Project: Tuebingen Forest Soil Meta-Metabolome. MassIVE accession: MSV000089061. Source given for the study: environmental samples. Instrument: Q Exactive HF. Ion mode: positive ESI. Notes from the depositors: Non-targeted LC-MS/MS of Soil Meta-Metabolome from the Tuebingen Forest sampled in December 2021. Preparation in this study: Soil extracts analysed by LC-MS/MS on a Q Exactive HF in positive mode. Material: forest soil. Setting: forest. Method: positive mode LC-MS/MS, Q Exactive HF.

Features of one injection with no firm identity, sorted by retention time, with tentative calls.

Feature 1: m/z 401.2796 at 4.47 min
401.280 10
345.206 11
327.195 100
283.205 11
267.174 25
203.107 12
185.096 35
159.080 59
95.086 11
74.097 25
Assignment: By mass alone: 95.086 C7H11+.

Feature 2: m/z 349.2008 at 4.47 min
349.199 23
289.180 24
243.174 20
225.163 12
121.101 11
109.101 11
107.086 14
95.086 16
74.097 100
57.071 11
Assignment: C20H29O5+; most likely C20H28O5 as [M+H]+. No structure assigned. Confidence 0.90.
Peak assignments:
- 57.071 C4H9+
- 95.086 C7H11+
- 107.086 C8H11+
- 109.101 C8H13+
- 225.163 C17H21+
- 243.174 C17H23O+
- 289.180 C18H25O3+
- 349.199 C20H29O5+ (precursor)

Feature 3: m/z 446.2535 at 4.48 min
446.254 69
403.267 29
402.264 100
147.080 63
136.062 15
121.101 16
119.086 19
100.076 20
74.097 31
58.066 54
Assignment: Mass differences fit CO2 to 402.264. By mass alone: 147.080 C10H11O+, 119.086 C9H11+, 100.076 C5H10NO+.

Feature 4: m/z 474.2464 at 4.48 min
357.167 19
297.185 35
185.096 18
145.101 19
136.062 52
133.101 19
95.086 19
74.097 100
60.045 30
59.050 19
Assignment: Tentative composition C24H37NNaO7+. This ion alone may not settle the call. Confidence 0.59.
Peak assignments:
- 59.050 C3H7O+
- 60.045 C2H6NO+
- 74.097 C4H12N+
- 95.086 C7H11+
- 185.096 C13H13O+
- 297.185 C20H25O2+
- 357.167 C19H26NaO5+

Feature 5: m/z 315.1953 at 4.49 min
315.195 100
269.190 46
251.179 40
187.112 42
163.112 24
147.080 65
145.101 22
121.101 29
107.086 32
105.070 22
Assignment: C20H27O3+; most likely C20H26O3 as [M+H]+. No structure assigned. Class: Prenol lipids. Confidence 0.71.
Peak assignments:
- 105.070 C8H9+
- 107.086 C8H11+
- 147.080 C10H11O+
- 163.112 C11H15O+
- 187.112 C13H15O+
- 251.179 C19H23+
- 269.190 C19H25O+
- 315.195 C20H27O3+ (precursor)

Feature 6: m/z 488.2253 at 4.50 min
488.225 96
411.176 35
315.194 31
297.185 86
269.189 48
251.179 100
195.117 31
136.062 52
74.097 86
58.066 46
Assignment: By mass alone: 74.097 C4H12N+.

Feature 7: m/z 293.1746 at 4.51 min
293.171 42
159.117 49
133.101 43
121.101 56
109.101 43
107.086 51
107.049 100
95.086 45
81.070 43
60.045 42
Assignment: C17H25O4+; most likely C17H24O4 as [M+H]+. No structure assigned. Confidence 0.84.
Peak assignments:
- 81.070 C6H9+
- 95.086 C7H11+
- 107.049 C7H7O+
- 107.086 C8H11+
- 109.101 C8H13+

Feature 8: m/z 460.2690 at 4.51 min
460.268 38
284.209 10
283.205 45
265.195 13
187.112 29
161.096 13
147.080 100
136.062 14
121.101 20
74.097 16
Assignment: Tentative composition C26H38NO6+. Confidence 0.82.
Peak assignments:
- 74.097 C4H12N+
- 147.080 C10H11O+
- 161.096 C11H13O+
- 187.112 C13H15O+
- 265.195 C20H25+
- 283.205 C20H27O+
- 460.268 C26H38NO6+ (precursor)

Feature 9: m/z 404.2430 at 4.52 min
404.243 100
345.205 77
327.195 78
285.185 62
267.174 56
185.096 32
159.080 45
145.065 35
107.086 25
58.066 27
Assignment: Ion formula C23H34NO5+; adduct and structure open. Confidence 0.98.
Peak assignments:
- 107.086 C8H11+
- 145.065 C10H9O+
- 159.080 C11H11O+
- 185.096 C13H13O+
- 267.174 C19H23O+
- 285.185 C19H25O2+
- 404.243 C23H34NO5+ (precursor)

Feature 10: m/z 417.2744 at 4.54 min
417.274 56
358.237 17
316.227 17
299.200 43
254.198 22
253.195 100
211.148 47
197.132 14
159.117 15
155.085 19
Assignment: Tentative composition C24H37N2O4+. This ion alone may not settle the call. Confidence 0.90.
Peak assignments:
- 155.085 C12H11+
- 197.132 C15H17+
- 211.148 C16H19+
- 253.195 C19H25+
- 299.200 C20H27O2+
- 316.227 C20H30NO2+
- 358.237 C22H32NO3+
- 417.274 C24H37N2O4+ (precursor)

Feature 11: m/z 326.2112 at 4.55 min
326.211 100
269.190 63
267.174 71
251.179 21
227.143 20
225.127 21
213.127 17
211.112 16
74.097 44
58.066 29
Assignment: Tentative composition C21H28NO2+. Confidence 0.65.
Peak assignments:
- 58.066 C3H8N+
- 74.097 C4H12N+
- 211.112 C15H15O+
- 213.127 C15H17O+
- 225.127 C16H17O+
- 227.143 C16H19O+
- 251.179 C19H23+
- 267.174 C19H23O+
- 269.190 C19H25O+
- 326.211 C21H28NO2+ (precursor)

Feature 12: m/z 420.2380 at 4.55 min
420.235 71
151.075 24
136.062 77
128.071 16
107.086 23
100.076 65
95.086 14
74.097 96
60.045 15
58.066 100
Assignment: By mass alone: 128.071 C6H10NO2+, 107.086 C8H11+, 100.076 C5H10NO+, 95.086 C7H11+, 74.097 C4H12N+.

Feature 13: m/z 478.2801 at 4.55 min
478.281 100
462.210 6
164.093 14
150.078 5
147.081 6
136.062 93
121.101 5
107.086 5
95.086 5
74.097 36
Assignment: Tentative composition C26H40NO7+. This scan alone may not settle the call.

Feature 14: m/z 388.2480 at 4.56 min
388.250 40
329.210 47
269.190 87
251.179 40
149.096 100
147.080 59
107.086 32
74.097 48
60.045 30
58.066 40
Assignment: Tentative composition C23H34NO4+. Confidence 0.82.
Peak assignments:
- 58.066 C3H8N+
- 60.045 C2H6NO+
- 74.097 C4H12N+
- 107.086 C8H11+
- 147.080 C10H11O+
- 149.096 C10H13O+
- 251.179 C19H23+
- 269.190 C19H25O+
- 388.250 C23H34NO4+ (precursor)

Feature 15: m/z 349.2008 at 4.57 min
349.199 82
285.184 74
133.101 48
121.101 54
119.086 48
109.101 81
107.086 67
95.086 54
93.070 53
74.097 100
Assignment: By mass alone: 119.086 C9H11+, 109.101 C8H13+, 107.086 C8H11+, 95.086 C7H11+, 93.070 C7H9+, 74.097 C4H12N+.
